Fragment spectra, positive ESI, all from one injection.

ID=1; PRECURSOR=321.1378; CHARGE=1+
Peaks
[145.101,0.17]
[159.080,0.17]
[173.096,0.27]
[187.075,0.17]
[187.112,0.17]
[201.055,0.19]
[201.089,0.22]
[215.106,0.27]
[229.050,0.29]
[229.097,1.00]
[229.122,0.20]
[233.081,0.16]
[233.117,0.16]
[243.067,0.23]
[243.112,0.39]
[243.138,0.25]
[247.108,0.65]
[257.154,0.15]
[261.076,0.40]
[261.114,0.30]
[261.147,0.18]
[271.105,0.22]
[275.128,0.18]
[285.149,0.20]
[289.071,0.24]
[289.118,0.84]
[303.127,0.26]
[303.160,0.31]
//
Small ions: 145.101 C11H13+. Elutes at 234 s.

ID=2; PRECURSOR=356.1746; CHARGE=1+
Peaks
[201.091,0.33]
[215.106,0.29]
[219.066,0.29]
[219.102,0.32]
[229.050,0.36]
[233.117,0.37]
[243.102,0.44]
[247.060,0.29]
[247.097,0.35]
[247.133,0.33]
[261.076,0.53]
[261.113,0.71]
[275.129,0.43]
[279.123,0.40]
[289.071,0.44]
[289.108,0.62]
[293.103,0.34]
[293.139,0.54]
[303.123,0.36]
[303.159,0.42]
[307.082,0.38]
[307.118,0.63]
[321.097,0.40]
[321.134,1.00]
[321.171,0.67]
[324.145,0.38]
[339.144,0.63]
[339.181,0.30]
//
Reads as calcium adduct ion (CaC13H32O8+). Elutes at 235 s.

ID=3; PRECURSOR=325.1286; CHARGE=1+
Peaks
[119.086,0.37] [C9H11+]
[131.086,0.37] [C10H11+]
[173.096,0.51] [C12H13O+]
[177.091,0.49] [C11H13O2+]
[187.075,0.63] [C12H11O2+]
[187.112,0.53] [C13H15O+]
[189.091,0.39] [C12H13O2+]
[191.070,0.46] [C11H11O3+]
[191.107,0.41] [C12H15O2+]
[205.050,0.37] [C11H9O4+]
[205.086,0.71] [C12H13O3+]
[205.122,0.42] [C13H17O2+]
[215.070,0.53] [C13H11O3+]
[215.107,0.45] [C14H15O2+]
[219.066,0.39] [C12H11O4+]
[219.102,0.51] [C13H15O3+]
[229.122,0.49] [C15H17O2+]
[233.045,0.38]
[233.081,1.00] [C13H13O4+]
[233.116,0.48]
[247.097,0.87] [C14H15O4+]
[247.133,0.63] [C15H19O3+]
[261.075,0.49] [C14H13O5+]
[265.106,0.58]
[275.129,0.50]
[293.103,0.61] [C15H17O6+]
[307.155,0.64]
[325.127,0.65] [C16H21O7+ (precursor)]
//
Ion formula probably C16H21O7+. A better scan would help confirm this. Elutes at 236 s.

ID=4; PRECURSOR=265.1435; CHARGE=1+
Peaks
[131.086,0.14] [C10H11+]
[145.065,0.13] [C10H9O+]
[145.101,0.16] [C11H13+]
[159.081,0.16] [C11H11O+]
[159.117,0.18] [C12H15+]
[161.096,0.13] [C11H13O+]
[163.075,0.17] [C10H11O2+]
[173.023,0.65]
[173.096,0.15] [C12H13O+]
[177.091,0.22] [C11H13O2+]
[187.076,0.15] [C12H11O2+]
[187.112,0.20] [C13H15O+]
[191.070,0.12]
[191.106,0.13] [C12H15O2+]
[201.018,0.26]
[201.128,0.14] [C14H17O+]
[205.050,0.28]
[205.086,0.31] [C12H13O3+]
[205.122,0.26] [C13H17O2+]
[219.029,0.55]
[219.102,0.22] [C13H15O3+]
[219.138,0.20] [C14H19O2+]
[233.045,1.00]
[233.080,0.21]
[233.117,0.20] [C14H17O3+]
[247.096,0.15]
[247.133,0.28] [C15H19O3+]
[265.144,0.41] [C15H21O4+ (precursor)]
//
Composition C15H21O4+; not identified further. Elutes at 237 s.

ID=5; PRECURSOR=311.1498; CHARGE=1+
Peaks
[145.101,0.37] [C11H13+]
[147.081,0.33] [C10H11O+]
[149.096,0.32] [C10H13O+]
[159.080,0.33] [C11H11O+]
[163.075,0.55] [C10H11O2+]
[173.096,0.55] [C12H13O+]
[175.075,0.31] [C11H11O2+]
[177.055,0.41] [C10H9O3+]
[177.091,0.38] [C11H13O2+]
[187.112,0.51] [C13H15O+]
[191.070,0.87] [C11H11O3+]
[191.107,0.54] [C12H15O2+]
[201.091,0.52] [C13H13O2+]
[205.086,0.47] [C12H13O3+]
[205.123,0.50] [C13H17O2+]
[215.107,0.47] [C14H15O2+]
[219.065,1.00]
[219.101,0.62]
[233.081,0.52] [C13H13O4+]
[233.117,0.85] [C14H17O3+]
[247.133,0.32] [C15H19O3+]
[251.091,0.65]
[251.128,0.41] [C14H19O4+]
[261.112,0.60] [C15H17O4+]
[279.087,0.64]
[279.123,0.56] [C15H19O5+]
[293.139,0.45] [C16H21O5+]
[311.149,0.55] [C16H23O6+ (precursor)]
//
Likely formula C16H22O6 ([M+H]+, ion C16H23O6+). Elutes at 237 s.

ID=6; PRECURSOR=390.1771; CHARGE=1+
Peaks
[175.075,0.40] [C11H11O2+]
[179.071,0.35] [C10H11O3+]
[189.091,0.38] [C12H13O2+]
[193.086,0.46] [C11H13O3+]
[203.070,0.52] [C12H11O3+]
[207.066,0.36] [C11H11O4+]
[217.086,0.48]
[221.081,0.54]
[231.066,0.61]
[235.061,0.45]
[235.096,0.61]
[245.081,0.63] [C14H13O4+]
[249.075,0.50]
[263.055,0.52]
[263.093,0.86] [C14H15O5+]
[277.108,0.43] [C15H17O5+]
[281.103,0.58] [C14H17O6+]
[291.087,0.74] [C15H15O6+]
[295.083,0.40] [C14H15O7+]
[295.119,0.82] [C15H19O6+]
[309.098,0.69] [C15H17O7+]
[313.129,0.35] [C15H21O7+]
[323.077,0.34]
[323.114,1.00] [C16H19O7+]
[323.150,0.35]
[341.087,0.48]
[341.124,0.68] [C16H21O8+]
[355.137,0.40]
//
Likely formula C17H24O9 ([M+NH4]+, ion C17H28NO9+). A better scan would help confirm this. Elutes at 237 s.

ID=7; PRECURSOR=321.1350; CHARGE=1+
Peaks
[122.060,0.36]
[131.086,0.21] [C10H11+]
[150.055,0.42]
[157.101,0.22] [C12H13+]
[173.096,0.33] [C12H13O+]
[187.075,0.23] [C12H11O2+]
[187.112,0.30] [C13H15O+]
[201.055,0.30] [C12H9O3+]
[201.091,0.40] [C13H13O2+]
[215.070,0.21] [C13H11O3+]
[215.107,0.38] [C14H15O2+]
[229.050,0.32]
[229.085,0.30]
[229.121,0.22]
[243.065,0.25] [C14H11O4+]
[243.101,0.41] [C15H15O3+]
[243.138,0.35] [C16H19O2+]
[257.153,0.25]
[261.077,0.49] [C14H13O5+]
[261.113,0.44] [C15H17O4+]
[261.148,0.23]
[275.128,0.23] [C16H19O4+]
[285.149,0.23]
[289.074,0.30]
[289.113,0.37]
[303.123,0.30] [C17H19O5+]
[303.161,0.40]
[321.132,1.00] [C17H21O6+ (precursor)]
//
Ion formula probably C17H21O6+. A better scan would help confirm this. Elutes at 238 s.

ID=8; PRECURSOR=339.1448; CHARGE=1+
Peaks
[159.081,0.59] [C11H11O+]
[159.117,0.46] [C12H15+]
[163.076,0.43] [C10H11O2+]
[173.096,0.68] [C12H13O+]
[177.055,0.42] [C10H9O3+]
[187.076,0.57] [C12H11O2+]
[187.112,0.51] [C13H15O+]
[191.070,0.44] [C11H11O3+]
[201.091,0.84] [C13H13O2+]
[205.086,0.48] [C12H13O3+]
[215.107,0.51] [C14H15O2+]
[219.066,1.00] [C12H11O4+]
[219.101,0.70]
[229.086,0.76] [C14H13O3+]
[229.123,0.42] [C15H17O2+]
[233.080,0.54] [C13H13O4+]
[233.117,0.57] [C14H17O3+]
[247.060,0.69]
[247.097,0.91] [C14H15O4+]
[261.078,0.42] [C14H13O5+]
[261.112,0.90] [C15H17O4+]
[279.092,0.46]
[279.121,0.54]
[289.108,0.57] [C16H17O5+]
[293.139,0.46] [C16H21O5+]
[307.082,0.50]
[307.119,0.63] [C16H19O6+]
[339.143,0.88] [C17H23O7+ (precursor)]
//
Likely formula C17H22O7 ([M+H]+, ion C17H23O7+). Elutes at 239 s.

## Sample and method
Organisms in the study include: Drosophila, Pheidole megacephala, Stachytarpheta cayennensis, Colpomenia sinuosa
Acquired on: Q Exactive
Latitude and longitude as deposited: 21.64 N, 158.06 W
Method: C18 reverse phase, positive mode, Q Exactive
Material: seawater dissolved organic matter
Extract: methanol (100%)
Title: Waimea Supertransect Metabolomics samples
